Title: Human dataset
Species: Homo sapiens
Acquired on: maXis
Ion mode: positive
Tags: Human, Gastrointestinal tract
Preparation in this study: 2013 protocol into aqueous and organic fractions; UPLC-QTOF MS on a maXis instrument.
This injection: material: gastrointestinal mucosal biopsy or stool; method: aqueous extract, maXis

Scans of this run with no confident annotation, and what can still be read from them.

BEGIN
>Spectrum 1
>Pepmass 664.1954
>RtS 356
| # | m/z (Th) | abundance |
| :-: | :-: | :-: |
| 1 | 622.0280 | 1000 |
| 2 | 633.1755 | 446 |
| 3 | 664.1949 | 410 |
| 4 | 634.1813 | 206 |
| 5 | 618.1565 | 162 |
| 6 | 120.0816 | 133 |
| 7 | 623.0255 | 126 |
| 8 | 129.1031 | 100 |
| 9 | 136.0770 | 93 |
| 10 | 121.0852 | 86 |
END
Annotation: Losses from the precursor: C2H6O to 618.1565. Fragments with one fitting formula: 121.0852 C5H13O3+.

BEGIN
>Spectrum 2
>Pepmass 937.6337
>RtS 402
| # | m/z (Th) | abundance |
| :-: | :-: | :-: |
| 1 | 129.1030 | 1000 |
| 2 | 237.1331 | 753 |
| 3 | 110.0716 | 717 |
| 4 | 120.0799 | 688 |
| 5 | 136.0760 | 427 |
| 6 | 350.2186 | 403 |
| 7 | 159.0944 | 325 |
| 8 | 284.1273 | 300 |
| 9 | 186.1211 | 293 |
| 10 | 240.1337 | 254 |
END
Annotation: Unassigned.

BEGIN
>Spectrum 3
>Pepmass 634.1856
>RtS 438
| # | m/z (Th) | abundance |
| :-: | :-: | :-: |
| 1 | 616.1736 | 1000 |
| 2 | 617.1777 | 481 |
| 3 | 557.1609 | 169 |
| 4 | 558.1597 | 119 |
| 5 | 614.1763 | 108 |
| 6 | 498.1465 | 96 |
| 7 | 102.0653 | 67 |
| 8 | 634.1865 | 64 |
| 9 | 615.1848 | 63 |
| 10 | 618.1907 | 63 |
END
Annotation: Losses from the precursor: H2O to 616.1736, HF to 614.1763.
